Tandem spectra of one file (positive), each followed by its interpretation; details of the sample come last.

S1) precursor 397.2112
strong (>30%): 174.0916 [C11H12NO+] 397.2141 [precursor]
medium (5-30%): 109.0647 [C7H9O+] 160.0758 [C10H10NO+] 188.1006 200.1072 [C13H14NO+] 210.1120 [C11H16NO3+] 224.1282 [C12H18NO3+] 236.1277 [C13H18NO3+] 249.1382 [C17H17N2+] 395.1977
weak (<5%): 75.0443 [C3H7O2+] 111.0440 [C6H7O2+] 129.0544 [C6H9O3+] 155.0700 [C8H11O3+] 173.0812 [C8H13O4+] 186.0918 [C12H12NO+] 187.0969 [C9H15O4+] 192.1016 [C11H14NO2+] 229.1329 [C14H17N2O+] 365.1859 [C22H25N2O3+] 381.1797 [C22H25N2O4+]
Which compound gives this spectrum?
[M+H]+ of C23H28N2O4; a weak lead is Paynantheine, C=CC1CN2CCc3c([nH]c4cccc(OC)c34)C2CC1C(=COC)C(=O)OC or something close to it. Class: Corynanthean-type alkaloids. Retention time: 1015 s.
Possible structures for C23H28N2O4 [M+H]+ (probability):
  0.31 Paynantheine, C=CC1CN2CCc3c([nH]c4cccc(OC)c34)C2CC1C(=COC)C(=O)OC
  0.69 not listed

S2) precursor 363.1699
strong (>30%): 363.1702 [precursor]
medium (5-30%): 277.0972 [C17H13N2O2+]
weak (<5%): 75.0442 [C3H7O2+] 95.0491 [C6H7O+] 181.0763 [C12H9N2+] 182.0840 [C12H10N2+•] 195.0914 [C13H11N2+] 206.0835 [C14H10N2+•] 207.0919 [C14H11N2+] 219.0921 [C15H11N2+] 221.1074 [C15H13N2+] 233.1078 [C16H13N2+] 234.1146 [C16H14N2+•] 247.1232 [C17H15N2+] 249.1393 [C17H17N2+] 259.1234 [C18H15N2+] 271.1225 [C19H15N2+] 278.1003 287.1165 [C19H15N2O+] 289.1335 [C19H17N2O+] 299.1178 [C20H15N2O+] 305.1274 [C19H17N2O2+]
What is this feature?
Likely formula C22H22N2O3 ([M+H]+, ion C22H23N2O3+). Retention time: 1021 s.
Possible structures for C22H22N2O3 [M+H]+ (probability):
  0.08 COC(=O)C1=COC(C)C2(C)Cn3ccc4c5ccccc5nc-4c3CC12
  0.03 CCOC(=O)C1=COC(C)C2Cn3ccc4c5ccccc5nc-4c3CC12
  0.89 not listed

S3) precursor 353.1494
strong (>30%): 293.1287 [C18H17N2O2+]
medium (5-30%): 233.1069 [C16H13N2+] 262.1466 [C18H18N2+•] 293.1644 294.1322 353.1484 [precursor]
weak (<5%): 144.0803 [C10H10N+] 230.1393 234.1118 235.1229 237.1386 249.1010 249.1389 251.1541 [C17H19N2+] 263.1497 265.1339 277.0974 [C17H13N2O2+] 278.1017 294.1671 295.1360 321.1619 351.1702
Identity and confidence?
Likely formula C20H20N2O4 ([M+H]+, ion C20H21N2O4+). Retention time: 1021 s.

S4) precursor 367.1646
strong (>30%): 367.1642 [precursor]
medium (5-30%): 144.0806 [C10H10N+] 207.0654 [C11H11O4+] 226.1436 307.1439 [C19H19N2O2+] 309.1592 [C19H21N2O2+] 352.1413 [C20H20N2O4+•] 353.1483 [C20H21N2O4+]
weak (<5%): 110.0965 [C7H12N+] 170.0966 [C12H12N+] 175.0388 [C10H7O3+] 197.1074 [C13H13N2+] 225.1384 [C15H17N2+] 238.1439 251.1537 [C17H19N2+] 278.1051 [C17H14N2O2+•] 280.1222 [C17H16N2O2+•] 292.1211 [C18H16N2O2+•] 308.1474 335.1394 [C20H19N2O3+] 337.1529 [C20H21N2O3+] 365.1884
Which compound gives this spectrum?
Likely formula C21H22N2O4 ([M+H]+, ion C21H23N2O4+). Retention time: 1028 s.

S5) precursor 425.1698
strong (>30%): 255.0763 [C14H11N2O3+] 309.1238 [C18H17N2O3+] 365.1493 [C21H21N2O4+] 425.1703 [precursor]
medium (5-30%): 256.0798 305.1281 [C19H17N2O2+] 306.0989 [C15H16NO6+] 307.1070 [C18H15N2O3+] 307.1437 [C19H19N2O2+] 310.1263 333.1229 [C20H17N2O3+] 335.1382 [C20H19N2O3+] 361.1180 [C21H17N2O4+] 363.1330 [C21H19N2O4+] 366.1531 367.1645 [C21H23N2O4+] 377.1493 [C22H21N2O4+] 379.1282 [C21H19N2O5+] 381.1438 [C21H21N2O5+] 393.1440 [C22H21N2O5+] 394.1474 395.1588 [C22H23N2O5+]
Identity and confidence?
Likely formula C23H24N2O6 ([M+H]+, ion C23H25N2O6+). Retention time: 1029 s.

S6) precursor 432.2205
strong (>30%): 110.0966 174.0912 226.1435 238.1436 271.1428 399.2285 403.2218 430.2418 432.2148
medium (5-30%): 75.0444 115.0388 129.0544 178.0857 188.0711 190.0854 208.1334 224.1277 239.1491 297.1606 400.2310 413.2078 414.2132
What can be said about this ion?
Likely formula C23H30N2O6 ([M+H]+, ion C23H31N2O6+). The selected precursor is its M+1 isotope peak. Retention time: 1019 s.

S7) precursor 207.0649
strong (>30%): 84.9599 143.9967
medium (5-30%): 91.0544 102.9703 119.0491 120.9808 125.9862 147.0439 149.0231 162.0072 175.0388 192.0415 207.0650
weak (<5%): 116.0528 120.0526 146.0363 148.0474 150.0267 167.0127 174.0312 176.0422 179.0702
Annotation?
Probably not a sample metabolite as such: calcium adduct ion, CaC5H15N2O4+. Retention time: 1031 s.

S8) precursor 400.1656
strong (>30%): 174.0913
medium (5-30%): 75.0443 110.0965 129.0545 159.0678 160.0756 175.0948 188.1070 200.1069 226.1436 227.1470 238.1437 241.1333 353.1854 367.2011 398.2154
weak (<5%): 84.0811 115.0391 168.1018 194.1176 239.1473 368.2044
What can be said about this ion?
Low-mass fragments fit 110.0965 C7H12N+, 75.0443 C3H7O2+. Candidate ion formulas, none certain: C24H22N3O3+, score 0.35. Retention time: 1031 s.

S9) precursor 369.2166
strong (>30%): 144.0807 [C10H10N+] 174.0914 [C11H12NO+] 369.2178 [precursor]
medium (5-30%): 110.0962 [C7H12N+] 129.0547 [C6H9O3+] 170.0965 [C12H12N+] 198.1122 [C10H16NO3+] 207.0654 210.1120 [C11H16NO3+] 225.1393 [C15H17N2+] 226.1438 [C12H20NO3+] 238.1442 [C13H20NO3+] 251.1543 [C17H19N2+] 280.1206 [C17H16N2O2+•] 307.1444 [C19H19N2O2+] 308.1478 309.1597 [C19H21N2O2+] 310.1633 339.1706 [C20H23N2O3+] 353.1465 354.1584 367.1643
What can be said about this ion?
[M+H]+ of C22H28N2O3; probably Hirsutine, CCC1CN2CCc3c([nH]c4ccccc34)C2CC1C(=COC)C(=O)OC or a near isomer. Retention time: 1027 s.
Possible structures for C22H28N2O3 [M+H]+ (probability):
  0.10 Hirsutine, CCC1CN2CCc3c([nH]c4ccccc34)C2CC1C(=COC)C(=O)OC
  0.90 not listed

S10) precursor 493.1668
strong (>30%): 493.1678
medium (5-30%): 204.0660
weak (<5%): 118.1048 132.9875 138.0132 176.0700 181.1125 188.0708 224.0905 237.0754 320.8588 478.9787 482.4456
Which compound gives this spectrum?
Best ion formula, uncertain: C22H30NaO11+. This ion alone may not settle the call. Retention time: 1029 s.

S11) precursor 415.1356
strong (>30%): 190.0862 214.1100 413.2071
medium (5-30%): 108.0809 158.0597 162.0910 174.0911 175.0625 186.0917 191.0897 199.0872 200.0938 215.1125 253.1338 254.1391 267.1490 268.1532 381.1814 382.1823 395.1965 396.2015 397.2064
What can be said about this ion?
Best ion formula, uncertain: C17H28KO9+. This ion alone may not settle the call. Much of the strong signal is not assigned to this ion. Retention time: 1029 s.

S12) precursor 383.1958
strong (>30%): 174.0912 [C11H12NO+] 321.1232 [C19H17N2O3+] 322.1262 383.1971 [precursor]
medium (5-30%): 160.0754 [C10H10NO+] 175.0947 222.1125 [C12H16NO3+] 281.1655 [C18H21N2O+] 306.0992 307.1031 323.1315 325.1547 [C19H21N2O3+] 351.1715 [C21H23N2O3+] 367.1628 381.1420
weak (<5%): 144.0807 [C10H10N+] 200.1071 [C13H14NO+] 241.1342 309.1609 351.1328 353.1859 [C21H25N2O3+] 381.1824
What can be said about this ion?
Best ion formula, uncertain: C22H27N2O4+. May be an in-source fragment. Retention time: 1019 s.

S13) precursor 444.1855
strong (>30%): 155.0701 [C8H11O3+] 173.0808 [C8H13O4+] 193.0495 [C10H9O4+] 237.0756 [C12H13O5+] 281.1019 [C14H17O6+] 409.1491 [C20H25O9+]
medium (5-30%): 83.0494 [C5H7O+] 111.0441 [C6H7O2+] 149.0232 [C8H5O3+] 190.0854 [C11H12NO2+] 194.0534 229.0974 282.1060 365.1220 [C18H21O8+] 385.1762 410.1522 411.1528
weak (<5%): 89.0598 [C4H9O2+] 238.0793 255.0853 [C12H15O6+] 353.1479 427.1755
What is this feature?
Likely formula C20H26O10 ([M+NH4]+, ion C20H30NO10+). Retention time: 1015 s.

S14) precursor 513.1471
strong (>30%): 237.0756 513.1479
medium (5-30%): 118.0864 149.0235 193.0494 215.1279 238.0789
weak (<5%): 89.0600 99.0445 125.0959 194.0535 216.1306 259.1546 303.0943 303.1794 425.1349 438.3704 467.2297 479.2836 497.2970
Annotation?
Low-mass fragments fit 118.0864 C5H12NO2+, 89.0600 C4H9O2+. Retention time: 1031 s.

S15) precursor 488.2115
strong (>30%): 149.0232 [C8H5O3+] 155.0702 [C8H11O3+] 173.0808 [C8H13O4+] 193.0494 [C10H9O4+] 281.1019 [C14H17O6+] 453.1755 [C22H29O10+]
medium (5-30%): 83.0495 [C5H7O+] 111.0442 [C6H7O2+] 194.0531 237.0755 [C12H13O5+] 255.0866 [C12H15O6+] 282.1058 343.1384 [C16H23O8+] 344.1422 409.1488 [C20H25O9+] 454.1787 471.1849 [C22H31O11+]
weak (<5%): 129.0548 133.0282 150.0264 156.0739 455.1811
What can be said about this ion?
Likely formula C22H30O11 ([M+NH4]+, ion C22H34NO11+). Retention time: 1027 s.

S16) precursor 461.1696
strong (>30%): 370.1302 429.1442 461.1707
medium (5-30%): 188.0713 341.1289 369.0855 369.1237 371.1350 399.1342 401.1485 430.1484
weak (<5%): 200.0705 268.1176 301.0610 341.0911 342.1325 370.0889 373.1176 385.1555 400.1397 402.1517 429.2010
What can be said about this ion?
Precursor loses CH4O to 429.1442, C2H4O2 to 401.1485. Retention time: 1029 s.

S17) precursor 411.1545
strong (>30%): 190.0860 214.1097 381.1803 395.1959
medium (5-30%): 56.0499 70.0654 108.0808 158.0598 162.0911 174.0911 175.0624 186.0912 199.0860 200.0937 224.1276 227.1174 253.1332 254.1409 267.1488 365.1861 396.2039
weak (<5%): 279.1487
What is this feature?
Low-mass fragments fit 108.0808 C7H10N+, 70.0654 C4H8N+, 56.0499 C3H6N+. Retention time: 1026 s.

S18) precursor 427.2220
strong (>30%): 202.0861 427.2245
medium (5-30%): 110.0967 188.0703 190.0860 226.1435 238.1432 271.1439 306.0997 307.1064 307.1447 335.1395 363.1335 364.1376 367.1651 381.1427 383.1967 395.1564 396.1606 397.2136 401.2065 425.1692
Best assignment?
Low-mass fragments fit 110.0967 C7H12N+. Retention time: 1022 s.

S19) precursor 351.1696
strong (>30%): 335.1388 [C20H19N2O3+] 351.1700 [precursor]
medium (5-30%): 293.1283 [C18H17N2O2+] 336.1443
weak (<5%): 230.1404 233.1076 262.1462 277.0996 291.1471 292.1566 293.1642 [C19H21N2O+] 319.1441 321.1585 335.1719 336.1831 337.1492 349.1557
Best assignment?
Best ion formula, uncertain: C21H23N2O3+. Retention time: 1026 s.

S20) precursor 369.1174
strong (>30%): 175.0389 [C10H7O3+] 207.0651 [C11H11O4+]
medium (5-30%): 81.0338 [C5H5O+] 85.0287 [C4H5O2+] 91.0544 [C7H7+] 109.0286 [C6H5O2+] 119.0492 [C8H7O+] 144.0810 147.0439 [C9H7O2+] 174.0915 176.0425 208.0686 226.1435 309.1593 351.1071 [C17H19O8+] 353.1485 367.1635 367.2012 369.1181 [precursor]
weak (<5%): 69.0339 [C4H5O+] 224.0685 352.1084
Annotation?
Likely formula C17H20O9 ([M+H]+, ion C17H21O9+). Class: Cinnamic acids and derivatives. Retention time: 1032 s.

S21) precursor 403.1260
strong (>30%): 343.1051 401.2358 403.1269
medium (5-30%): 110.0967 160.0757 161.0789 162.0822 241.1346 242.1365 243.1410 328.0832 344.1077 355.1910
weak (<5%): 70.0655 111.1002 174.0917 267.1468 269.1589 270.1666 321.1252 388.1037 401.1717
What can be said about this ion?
Best ion formula, uncertain: C21H20N2NaO5+. This ion alone may not settle the call. Retention time: 1025 s.

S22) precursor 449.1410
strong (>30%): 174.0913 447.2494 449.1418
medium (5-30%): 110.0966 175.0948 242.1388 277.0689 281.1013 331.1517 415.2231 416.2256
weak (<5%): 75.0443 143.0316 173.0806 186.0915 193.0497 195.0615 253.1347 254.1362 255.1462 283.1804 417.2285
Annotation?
Ion formula C20H26NaO10+; adduct and structure open. This ion alone may not settle the call. Retention time: 1016 s.

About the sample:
Organism or sample type: Mitragyna speciosa
MS platform: Q Exactive Plus
Material: leaf
Strain: red vein
Method: positive mode, Q Exactive Plus
Dataset: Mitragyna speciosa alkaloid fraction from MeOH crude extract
